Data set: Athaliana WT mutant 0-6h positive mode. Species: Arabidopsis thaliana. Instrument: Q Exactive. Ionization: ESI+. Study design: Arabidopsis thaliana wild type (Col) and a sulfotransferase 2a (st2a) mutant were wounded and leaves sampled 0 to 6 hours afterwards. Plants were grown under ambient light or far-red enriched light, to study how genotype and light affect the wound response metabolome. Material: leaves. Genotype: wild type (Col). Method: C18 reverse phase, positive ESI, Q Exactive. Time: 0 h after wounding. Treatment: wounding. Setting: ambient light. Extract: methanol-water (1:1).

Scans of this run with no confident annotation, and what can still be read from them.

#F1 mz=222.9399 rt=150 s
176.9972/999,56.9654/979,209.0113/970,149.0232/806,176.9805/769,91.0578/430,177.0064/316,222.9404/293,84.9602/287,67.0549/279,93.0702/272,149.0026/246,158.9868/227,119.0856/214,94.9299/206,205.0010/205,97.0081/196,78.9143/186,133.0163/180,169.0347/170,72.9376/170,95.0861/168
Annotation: No confident match or formula.

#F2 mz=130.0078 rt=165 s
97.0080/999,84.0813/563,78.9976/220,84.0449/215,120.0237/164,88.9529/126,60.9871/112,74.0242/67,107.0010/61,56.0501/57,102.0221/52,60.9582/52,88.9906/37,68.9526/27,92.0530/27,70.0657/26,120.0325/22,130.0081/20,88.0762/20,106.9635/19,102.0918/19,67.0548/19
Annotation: Reads as aluminium adduct ion (AlC3H5NO3+). (p = 0.52)

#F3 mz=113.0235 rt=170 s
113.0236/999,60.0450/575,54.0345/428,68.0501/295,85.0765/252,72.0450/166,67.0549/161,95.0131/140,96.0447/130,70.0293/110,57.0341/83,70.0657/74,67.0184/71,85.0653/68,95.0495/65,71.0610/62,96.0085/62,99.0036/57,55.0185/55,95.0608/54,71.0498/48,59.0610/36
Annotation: Precursor loses H2O to 95.0131, CH2O2 to 67.0184. Fragments with one fitting formula: 95.0131 C5H3O2+, 67.0184 C4H3O+, 57.0341 C3H5O+.

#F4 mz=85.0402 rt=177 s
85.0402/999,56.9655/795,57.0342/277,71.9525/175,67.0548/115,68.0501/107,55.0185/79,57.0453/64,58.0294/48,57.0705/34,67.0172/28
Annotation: Fragments with one fitting formula: 57.0453 C2H5N2+, 57.0342 C3H5O+, 55.0185 C3H3O+.

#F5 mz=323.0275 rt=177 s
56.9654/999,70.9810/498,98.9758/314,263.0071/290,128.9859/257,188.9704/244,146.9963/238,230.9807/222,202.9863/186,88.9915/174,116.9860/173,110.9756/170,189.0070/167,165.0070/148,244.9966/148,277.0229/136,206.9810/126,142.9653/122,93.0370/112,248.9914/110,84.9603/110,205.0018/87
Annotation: Reads as calcium adduct ion (CaC9H15O10+). (p = 0.89)

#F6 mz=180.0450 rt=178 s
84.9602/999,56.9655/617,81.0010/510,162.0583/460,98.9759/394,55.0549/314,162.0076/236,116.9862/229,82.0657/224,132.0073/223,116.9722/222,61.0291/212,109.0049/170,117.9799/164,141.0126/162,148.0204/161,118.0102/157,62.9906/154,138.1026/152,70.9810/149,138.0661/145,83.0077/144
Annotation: Reads as calcium adduct ion (CaC8H12O2+). (p = 0.52)

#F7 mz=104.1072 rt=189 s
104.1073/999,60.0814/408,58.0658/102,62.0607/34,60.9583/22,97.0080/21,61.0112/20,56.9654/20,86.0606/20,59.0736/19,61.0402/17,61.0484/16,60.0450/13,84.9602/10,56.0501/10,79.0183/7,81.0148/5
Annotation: Fragments: 62.0607 C2H8NO+, 60.0814 C3H10N+, 58.0658 C3H8N+. [M]+ of C5H14NO, probably Choline, C[N+](C)(C)CCO. Class: Organonitrogen compounds. (p = 0.87).
Candidates for C5H14NO [M]+, with the chance of each: Choline, C[N+](C)(C)CCO 87%; not listed 13%

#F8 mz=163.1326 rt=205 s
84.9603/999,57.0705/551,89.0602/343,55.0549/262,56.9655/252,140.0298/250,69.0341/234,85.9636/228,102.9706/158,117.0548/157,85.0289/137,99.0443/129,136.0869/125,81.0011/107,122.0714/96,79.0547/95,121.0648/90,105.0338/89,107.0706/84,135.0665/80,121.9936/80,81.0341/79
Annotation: Fragment formulas: 89.0602 C4H9O2+, 57.0705 C4H9+, 55.0549 C4H7+. C8H19O3+; most likely C8H18O3 as [M+H]+. No structure assigned.

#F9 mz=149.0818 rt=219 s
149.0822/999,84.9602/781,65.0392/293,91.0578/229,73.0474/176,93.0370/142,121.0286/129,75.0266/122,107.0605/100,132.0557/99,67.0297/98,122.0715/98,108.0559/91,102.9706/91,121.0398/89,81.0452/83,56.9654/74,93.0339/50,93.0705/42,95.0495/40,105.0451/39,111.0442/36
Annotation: Assigned ions: 132.0557 C7H6N3+, 107.0605 C6H7N2+, 67.0297 C3H3N2+, 65.0392 C5H5+. C7H9N4+; most likely C7H8N4 as [M+H]+. No structure assigned.

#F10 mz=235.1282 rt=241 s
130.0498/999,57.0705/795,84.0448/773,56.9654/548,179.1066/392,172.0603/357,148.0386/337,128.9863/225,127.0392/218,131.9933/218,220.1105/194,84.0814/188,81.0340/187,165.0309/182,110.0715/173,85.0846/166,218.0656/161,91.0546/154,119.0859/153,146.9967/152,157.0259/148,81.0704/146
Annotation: Peaks explained: 130.0498 C5H8NO3+, 57.0705 C4H9+. Tentatively 2-(butanoylamino)pentanedioic acid, CCCC(=O)NC(CCC(=O)O)C(=O)O or a related isomer (C9H15NO5, [M+NH4]+).

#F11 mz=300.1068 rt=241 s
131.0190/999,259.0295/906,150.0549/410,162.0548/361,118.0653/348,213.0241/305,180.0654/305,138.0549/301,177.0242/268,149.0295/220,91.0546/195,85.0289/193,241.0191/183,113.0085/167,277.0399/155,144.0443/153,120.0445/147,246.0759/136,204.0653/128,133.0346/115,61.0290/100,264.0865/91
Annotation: Fragment formulas: 162.0548 C9H8NO2+, 150.0549 C8H8NO2+, 118.0653 C8H8N+. The ion is C13H18NO7+.

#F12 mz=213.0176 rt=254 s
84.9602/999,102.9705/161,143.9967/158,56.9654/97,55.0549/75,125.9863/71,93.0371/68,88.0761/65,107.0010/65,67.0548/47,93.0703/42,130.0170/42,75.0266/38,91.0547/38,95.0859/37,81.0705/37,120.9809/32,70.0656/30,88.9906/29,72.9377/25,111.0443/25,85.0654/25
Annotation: Fragments with one fitting formula: 55.0549 C4H7+.

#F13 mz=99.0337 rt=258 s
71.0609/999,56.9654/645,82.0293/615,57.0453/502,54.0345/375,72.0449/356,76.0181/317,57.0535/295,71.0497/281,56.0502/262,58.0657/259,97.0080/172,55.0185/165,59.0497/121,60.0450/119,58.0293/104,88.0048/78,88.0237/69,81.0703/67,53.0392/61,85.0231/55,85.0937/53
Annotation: Fragments with one fitting formula: 82.0293 C4H4NO+, 55.0185 C3H3O+, 54.0345 C3H4N+.

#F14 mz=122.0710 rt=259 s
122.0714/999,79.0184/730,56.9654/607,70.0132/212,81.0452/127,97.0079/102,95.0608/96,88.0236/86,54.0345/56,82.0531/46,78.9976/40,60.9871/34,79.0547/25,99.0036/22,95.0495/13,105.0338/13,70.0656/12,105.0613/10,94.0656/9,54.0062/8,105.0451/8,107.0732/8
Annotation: Ion formula probably C6H8N3+. The call may need more than this one scan. Much of the strong signal is not assigned to this ion.

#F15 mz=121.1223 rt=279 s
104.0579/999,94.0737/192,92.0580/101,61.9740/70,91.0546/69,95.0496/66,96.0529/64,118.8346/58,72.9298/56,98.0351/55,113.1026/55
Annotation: No annotation.

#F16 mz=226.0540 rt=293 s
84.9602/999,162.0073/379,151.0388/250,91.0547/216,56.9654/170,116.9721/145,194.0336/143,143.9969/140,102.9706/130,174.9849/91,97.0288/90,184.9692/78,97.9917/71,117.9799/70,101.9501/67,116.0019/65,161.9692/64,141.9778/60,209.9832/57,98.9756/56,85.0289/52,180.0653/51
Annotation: Fragments with one fitting formula: 97.0288 C5H5O2+, 91.0547 C7H7+, 85.0289 C4H5O2+. Commonly read as 91.0547 (benzyl or tropylium), though other structures fit.

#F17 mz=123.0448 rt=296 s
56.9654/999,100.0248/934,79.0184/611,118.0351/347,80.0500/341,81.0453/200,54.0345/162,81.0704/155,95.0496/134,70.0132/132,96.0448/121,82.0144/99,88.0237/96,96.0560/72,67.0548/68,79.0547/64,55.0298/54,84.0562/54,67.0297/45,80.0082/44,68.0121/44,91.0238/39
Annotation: Precursor loses CO to 95.0496. Fragments with one fitting formula: 81.0453 C4H5N2+, 79.0184 C5H3O+, 54.0345 C3H4N+.

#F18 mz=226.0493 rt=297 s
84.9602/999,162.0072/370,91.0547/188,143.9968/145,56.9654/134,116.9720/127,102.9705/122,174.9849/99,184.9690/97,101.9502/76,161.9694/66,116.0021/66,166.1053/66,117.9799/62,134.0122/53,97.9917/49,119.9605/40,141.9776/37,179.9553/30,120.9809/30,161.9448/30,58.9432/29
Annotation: Reads as inorganic or metal-containing ion. (p = 0.80)

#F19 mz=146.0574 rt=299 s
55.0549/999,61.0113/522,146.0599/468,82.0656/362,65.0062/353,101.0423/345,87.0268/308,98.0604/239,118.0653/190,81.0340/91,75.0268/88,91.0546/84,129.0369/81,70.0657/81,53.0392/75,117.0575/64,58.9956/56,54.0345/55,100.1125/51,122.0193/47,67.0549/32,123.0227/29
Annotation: Fragments with one fitting formula: 98.0604 C5H8NO+, 82.0656 C5H8N+, 55.0549 C4H7+.

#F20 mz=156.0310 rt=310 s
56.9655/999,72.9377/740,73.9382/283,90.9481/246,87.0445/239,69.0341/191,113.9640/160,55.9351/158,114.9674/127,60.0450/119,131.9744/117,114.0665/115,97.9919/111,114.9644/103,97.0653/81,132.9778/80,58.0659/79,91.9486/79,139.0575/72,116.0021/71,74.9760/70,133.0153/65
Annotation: Fragments with one fitting formula: 69.0341 C4H5O+.

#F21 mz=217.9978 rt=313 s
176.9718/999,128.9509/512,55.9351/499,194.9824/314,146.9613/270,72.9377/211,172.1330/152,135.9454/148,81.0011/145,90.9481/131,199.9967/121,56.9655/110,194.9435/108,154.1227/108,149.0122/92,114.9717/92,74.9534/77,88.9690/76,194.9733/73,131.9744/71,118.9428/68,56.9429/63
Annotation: Reads as inorganic or metal-containing ion. (p = 0.80)

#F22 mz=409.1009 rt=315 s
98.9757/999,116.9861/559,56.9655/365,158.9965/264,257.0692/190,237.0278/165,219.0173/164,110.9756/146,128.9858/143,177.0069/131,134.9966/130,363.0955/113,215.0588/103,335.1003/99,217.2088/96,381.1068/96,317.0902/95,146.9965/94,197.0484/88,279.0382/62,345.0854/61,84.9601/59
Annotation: Reads as calcium adduct ion (CaC14H25O11+). (p = 0.82)
